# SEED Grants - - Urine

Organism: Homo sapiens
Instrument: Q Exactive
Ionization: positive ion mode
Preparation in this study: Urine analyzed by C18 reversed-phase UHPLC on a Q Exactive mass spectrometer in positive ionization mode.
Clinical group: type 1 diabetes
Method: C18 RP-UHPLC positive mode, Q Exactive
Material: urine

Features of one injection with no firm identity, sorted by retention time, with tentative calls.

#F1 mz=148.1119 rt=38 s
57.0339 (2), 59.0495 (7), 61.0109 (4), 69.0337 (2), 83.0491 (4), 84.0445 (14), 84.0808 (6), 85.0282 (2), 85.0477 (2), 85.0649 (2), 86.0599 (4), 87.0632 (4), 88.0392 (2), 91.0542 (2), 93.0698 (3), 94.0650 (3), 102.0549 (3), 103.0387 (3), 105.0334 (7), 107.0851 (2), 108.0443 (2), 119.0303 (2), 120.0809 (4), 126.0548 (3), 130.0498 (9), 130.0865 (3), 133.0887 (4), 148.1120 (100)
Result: Ion formula C10H14N+; adduct and structure open. May be an in-source fragment.

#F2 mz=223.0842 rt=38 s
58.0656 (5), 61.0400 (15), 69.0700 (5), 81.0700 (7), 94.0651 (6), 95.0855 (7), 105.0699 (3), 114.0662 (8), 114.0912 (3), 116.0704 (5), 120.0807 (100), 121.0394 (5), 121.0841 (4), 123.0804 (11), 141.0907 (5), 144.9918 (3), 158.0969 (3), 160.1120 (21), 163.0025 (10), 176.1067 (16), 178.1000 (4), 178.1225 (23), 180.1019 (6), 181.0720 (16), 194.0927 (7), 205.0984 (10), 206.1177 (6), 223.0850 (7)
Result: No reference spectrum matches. No confident formula. Fragments with one fitting formula: 120.0807 C8H10N+, 116.0704 C5H10NO2+, 114.0662 C4H8N3O+, 94.0651 C6H8N+, 81.0700 C6H9+. Commonly read as 120.0807 (phenylalanine immonium), though other structures fit.

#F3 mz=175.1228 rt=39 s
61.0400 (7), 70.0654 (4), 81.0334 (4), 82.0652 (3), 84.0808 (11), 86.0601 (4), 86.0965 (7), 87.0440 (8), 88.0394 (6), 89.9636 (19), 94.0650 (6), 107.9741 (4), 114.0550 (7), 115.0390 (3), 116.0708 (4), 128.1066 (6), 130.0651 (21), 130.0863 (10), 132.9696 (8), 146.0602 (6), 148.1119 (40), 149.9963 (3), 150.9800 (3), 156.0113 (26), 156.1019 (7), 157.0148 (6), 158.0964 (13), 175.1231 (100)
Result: Ion formula C11H15N2+; adduct and structure open. May be an in-source fragment.

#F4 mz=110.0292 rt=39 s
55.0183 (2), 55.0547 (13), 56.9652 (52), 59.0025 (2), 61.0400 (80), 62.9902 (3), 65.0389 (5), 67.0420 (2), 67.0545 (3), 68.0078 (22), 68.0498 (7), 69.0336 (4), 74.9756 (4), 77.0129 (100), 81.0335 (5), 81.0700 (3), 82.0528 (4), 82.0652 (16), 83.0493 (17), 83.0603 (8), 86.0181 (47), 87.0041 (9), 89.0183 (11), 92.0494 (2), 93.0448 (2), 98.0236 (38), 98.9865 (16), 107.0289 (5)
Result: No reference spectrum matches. No confident formula.

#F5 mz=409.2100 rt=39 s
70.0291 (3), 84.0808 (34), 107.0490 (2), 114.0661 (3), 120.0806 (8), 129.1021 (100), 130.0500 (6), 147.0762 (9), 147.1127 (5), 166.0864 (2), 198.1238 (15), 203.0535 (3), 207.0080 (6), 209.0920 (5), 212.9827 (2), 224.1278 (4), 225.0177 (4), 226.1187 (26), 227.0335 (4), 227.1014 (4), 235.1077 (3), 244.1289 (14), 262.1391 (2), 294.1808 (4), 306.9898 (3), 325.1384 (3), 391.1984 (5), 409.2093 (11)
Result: Fragments: 129.1021 C6H13N2O+, 84.0808 C5H10N+. Tentatively Asp-Lys-Phe, NCCCCC(NC(=O)C(N)CC(=O)O)C(=O)NC(Cc1ccccc1)C(=O)O or a related isomer (C19H28N4O6, [M+H]+). (p = 0.59).
Ranked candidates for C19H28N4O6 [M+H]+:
Asp-Lys-Phe, NCCCCC(NC(=O)C(N)CC(=O)O)C(=O)NC(Cc1ccccc1)C(=O)O: 59%
none of these: 41%

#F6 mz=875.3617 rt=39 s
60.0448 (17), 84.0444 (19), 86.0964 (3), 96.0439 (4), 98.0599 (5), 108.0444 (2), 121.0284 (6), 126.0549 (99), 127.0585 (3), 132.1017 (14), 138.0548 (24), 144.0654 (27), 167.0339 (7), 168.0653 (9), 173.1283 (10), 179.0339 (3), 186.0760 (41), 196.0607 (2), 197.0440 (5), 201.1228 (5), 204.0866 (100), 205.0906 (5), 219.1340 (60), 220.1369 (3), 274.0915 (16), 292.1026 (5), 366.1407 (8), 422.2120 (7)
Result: Peaks explained: 219.1340 C9H19N2O4+, 204.0866 C8H14NO5+, 186.0760 C8H12NO4+, 144.0654 C6H10NO3+, 138.0548 C7H8NO2+, 126.0549 C6H8NO2+. Ion formula probably C34H59N4O22+. (p = 0.68)

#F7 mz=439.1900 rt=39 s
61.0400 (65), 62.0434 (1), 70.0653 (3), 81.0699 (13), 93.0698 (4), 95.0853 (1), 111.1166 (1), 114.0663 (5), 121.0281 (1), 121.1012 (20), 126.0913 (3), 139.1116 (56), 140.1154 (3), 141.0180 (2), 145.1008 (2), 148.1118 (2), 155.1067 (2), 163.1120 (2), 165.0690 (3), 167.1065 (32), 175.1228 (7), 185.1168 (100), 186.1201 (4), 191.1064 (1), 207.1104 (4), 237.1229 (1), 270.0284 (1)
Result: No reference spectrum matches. No confident formula. Fragments with one fitting formula: 139.1116 C9H15O+, 121.1012 C9H13+, 81.0699 C6H9+.

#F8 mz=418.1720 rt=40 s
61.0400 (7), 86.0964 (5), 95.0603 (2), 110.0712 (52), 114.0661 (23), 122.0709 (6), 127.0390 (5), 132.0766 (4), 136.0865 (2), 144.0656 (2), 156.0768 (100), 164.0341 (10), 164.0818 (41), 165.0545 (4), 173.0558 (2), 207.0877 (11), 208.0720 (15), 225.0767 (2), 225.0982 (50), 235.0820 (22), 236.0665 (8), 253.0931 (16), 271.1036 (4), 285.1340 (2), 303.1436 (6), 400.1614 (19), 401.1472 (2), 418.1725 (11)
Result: Tentatively NC(CC(=O)O)C(=O)NC(Cc1cnc[nH]1)C(=O)NC(Cc1ccccc1)C(=O)O or a related isomer (C19H23N5O6, [M+H]+). (p = 0.52).
Ranked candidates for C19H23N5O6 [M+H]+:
NC(CC(=O)O)C(=O)NC(Cc1cnc[nH]1)C(=O)NC(Cc1ccccc1)C(=O)O: 26%
none of these: 74%

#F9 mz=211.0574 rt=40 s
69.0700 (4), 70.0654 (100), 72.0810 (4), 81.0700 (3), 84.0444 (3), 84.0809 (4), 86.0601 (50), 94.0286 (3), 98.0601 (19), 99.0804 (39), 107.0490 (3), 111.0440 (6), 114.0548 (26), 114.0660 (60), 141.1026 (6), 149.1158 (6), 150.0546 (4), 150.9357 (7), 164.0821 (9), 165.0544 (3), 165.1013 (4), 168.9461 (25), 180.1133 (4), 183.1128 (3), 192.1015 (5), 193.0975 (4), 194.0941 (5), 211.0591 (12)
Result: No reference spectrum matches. No confident formula. Fragments with one fitting formula: 114.0660 C4H8N3O+, 111.0440 C6H7O2+, 99.0804 C6H11O+.

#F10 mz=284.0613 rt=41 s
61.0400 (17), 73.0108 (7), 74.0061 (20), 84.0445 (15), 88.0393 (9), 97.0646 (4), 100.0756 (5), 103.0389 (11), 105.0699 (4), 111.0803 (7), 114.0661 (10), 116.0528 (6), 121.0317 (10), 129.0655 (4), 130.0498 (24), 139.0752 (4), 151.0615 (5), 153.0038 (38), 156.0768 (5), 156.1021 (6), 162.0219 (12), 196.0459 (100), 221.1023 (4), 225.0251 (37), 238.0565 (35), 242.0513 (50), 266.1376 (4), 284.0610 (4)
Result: Fragment formulas: 242.0513 C7H16NO4S2+, 225.0251 C7H13O4S2+, 196.0459 C6H14NO2S2+, 153.0038 C4H9O2S2+. Ion formula probably C9H18NO5S2+. (p = 0.69)

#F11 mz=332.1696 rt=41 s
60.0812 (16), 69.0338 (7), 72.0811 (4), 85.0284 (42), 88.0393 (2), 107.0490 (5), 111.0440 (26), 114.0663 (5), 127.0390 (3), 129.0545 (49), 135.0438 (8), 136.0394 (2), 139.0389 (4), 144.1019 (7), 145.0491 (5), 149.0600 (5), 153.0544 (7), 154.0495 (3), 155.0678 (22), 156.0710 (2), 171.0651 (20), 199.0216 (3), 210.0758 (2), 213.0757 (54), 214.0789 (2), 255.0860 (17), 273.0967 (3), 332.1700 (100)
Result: Ion C15H26NO7+, likely [M+H]+ of C15H25NO7; structure open. (p = 0.80)

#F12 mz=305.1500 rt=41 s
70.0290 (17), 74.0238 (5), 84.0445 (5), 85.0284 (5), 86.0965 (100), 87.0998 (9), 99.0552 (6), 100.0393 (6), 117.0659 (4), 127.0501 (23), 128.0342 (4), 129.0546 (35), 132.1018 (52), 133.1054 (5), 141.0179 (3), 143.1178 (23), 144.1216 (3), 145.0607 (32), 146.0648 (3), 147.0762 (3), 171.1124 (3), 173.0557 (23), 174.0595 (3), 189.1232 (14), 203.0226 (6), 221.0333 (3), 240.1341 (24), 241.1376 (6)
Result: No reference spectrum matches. Formula candidates: C16H21N2O4+ (score 0.12, explains 81%). Fragments with one fitting formula: 173.0557 C6H9N2O4+, 145.0607 C5H9N2O3+, 132.1018 C6H14NO2+, 129.0546 C6H9O3+, 86.0965 C5H12N+. Commonly read as 86.0965 (leucine or isoleucine immonium), though other structures fit.

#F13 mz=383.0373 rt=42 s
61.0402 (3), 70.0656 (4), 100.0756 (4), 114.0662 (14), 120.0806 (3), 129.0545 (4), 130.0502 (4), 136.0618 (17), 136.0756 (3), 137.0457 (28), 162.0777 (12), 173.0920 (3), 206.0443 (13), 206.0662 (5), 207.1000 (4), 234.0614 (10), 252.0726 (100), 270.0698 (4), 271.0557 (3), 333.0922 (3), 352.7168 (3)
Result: Ion formula C14H16KO10+; adduct and structure open. Another ion of the same compound would help confirm this. Some main peaks are unassigned, so the spectrum may be mixed.

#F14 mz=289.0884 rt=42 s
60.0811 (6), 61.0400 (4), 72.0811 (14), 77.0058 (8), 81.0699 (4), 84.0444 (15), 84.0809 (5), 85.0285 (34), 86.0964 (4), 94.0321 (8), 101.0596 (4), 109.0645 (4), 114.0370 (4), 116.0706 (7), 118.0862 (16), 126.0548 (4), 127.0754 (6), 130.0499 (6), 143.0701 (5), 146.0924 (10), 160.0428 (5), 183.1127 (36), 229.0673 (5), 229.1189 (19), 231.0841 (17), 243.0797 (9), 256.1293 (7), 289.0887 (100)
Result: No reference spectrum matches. No confident formula. Neutral losses: C2H4O2 to 229.0673. Fragments with one fitting formula: 127.0754 C7H11O2+, 85.0285 C4H5O2+, 84.0444 C4H6NO+, 72.0811 C4H10N+, 60.0811 C3H10N+. Commonly read as 85.0285 (the acylcarnitine marker), 84.0444 (glutamate or glutamine fragment), though other structures fit.

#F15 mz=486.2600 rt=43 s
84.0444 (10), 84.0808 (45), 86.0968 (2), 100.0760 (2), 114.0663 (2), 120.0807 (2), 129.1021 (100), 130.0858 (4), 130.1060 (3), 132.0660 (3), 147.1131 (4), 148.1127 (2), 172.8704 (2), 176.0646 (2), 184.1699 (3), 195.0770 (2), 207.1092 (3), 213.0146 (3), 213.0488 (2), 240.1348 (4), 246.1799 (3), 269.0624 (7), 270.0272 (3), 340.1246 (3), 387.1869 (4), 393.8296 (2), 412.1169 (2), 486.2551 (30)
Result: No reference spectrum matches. No confident formula. Fragments with one fitting formula: 129.1021 C6H13N2O+, 84.0808 C5H10N+, 84.0444 C4H6NO+. Commonly read as 84.0808 (lysine or pipecolate immonium), though other structures fit.

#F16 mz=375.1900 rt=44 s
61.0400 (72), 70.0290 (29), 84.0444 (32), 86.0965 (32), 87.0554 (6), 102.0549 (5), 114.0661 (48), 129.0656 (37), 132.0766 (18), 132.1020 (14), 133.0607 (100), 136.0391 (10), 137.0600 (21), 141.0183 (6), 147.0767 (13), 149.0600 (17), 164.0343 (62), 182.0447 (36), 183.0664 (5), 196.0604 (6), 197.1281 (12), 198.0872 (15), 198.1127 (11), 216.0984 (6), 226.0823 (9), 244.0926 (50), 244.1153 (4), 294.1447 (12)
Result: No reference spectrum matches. No confident formula. Fragments with one fitting formula: 129.0656 C5H9N2O2+, 114.0661 C4H8N3O+, 86.0965 C5H12N+, 84.0444 C4H6NO+, 70.0290 C3H4NO+. Commonly read as 86.0965 (leucine or isoleucine immonium), 84.0444 (glutamate or glutamine fragment), though other structures fit.

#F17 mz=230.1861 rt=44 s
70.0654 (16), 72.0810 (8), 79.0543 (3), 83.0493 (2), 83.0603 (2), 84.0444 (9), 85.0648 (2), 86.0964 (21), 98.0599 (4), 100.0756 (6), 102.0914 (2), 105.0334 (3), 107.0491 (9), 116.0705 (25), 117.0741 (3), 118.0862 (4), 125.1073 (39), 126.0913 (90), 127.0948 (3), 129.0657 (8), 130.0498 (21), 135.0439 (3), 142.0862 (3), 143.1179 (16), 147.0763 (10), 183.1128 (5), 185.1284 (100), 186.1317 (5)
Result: Fragments: 185.1284 C9H17N2O2+, 126.0913 C7H12NO+, 125.1073 C7H13N2+, 116.0705 C5H10NO2+. Ion formula probably C11H24N3O2+. (p = 0.81)

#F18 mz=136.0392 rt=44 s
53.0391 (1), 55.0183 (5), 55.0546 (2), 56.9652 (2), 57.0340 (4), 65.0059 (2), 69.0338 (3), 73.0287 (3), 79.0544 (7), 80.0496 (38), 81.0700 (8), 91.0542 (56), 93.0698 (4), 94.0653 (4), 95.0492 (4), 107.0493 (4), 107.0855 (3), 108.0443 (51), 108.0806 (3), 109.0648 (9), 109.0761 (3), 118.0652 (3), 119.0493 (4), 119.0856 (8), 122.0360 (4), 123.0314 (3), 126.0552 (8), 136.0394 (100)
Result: Fragment formulas: 108.0443 C6H6NO+, 80.0496 C5H6N+, 69.0338 C4H5O+, 55.0183 C3H3O+. Ion formula C7H6NO2+; adduct and structure open.

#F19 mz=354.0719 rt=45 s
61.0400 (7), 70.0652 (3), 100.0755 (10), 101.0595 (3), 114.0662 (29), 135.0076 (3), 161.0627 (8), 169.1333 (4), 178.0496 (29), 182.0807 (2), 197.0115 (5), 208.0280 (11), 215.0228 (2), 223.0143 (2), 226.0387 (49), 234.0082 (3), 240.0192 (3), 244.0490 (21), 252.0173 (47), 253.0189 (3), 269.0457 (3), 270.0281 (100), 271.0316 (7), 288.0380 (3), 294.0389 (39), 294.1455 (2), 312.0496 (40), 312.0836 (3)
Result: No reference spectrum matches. No confident formula. Fragments with one fitting formula: 114.0662 C4H8N3O+, 100.0755 C5H10NO+.
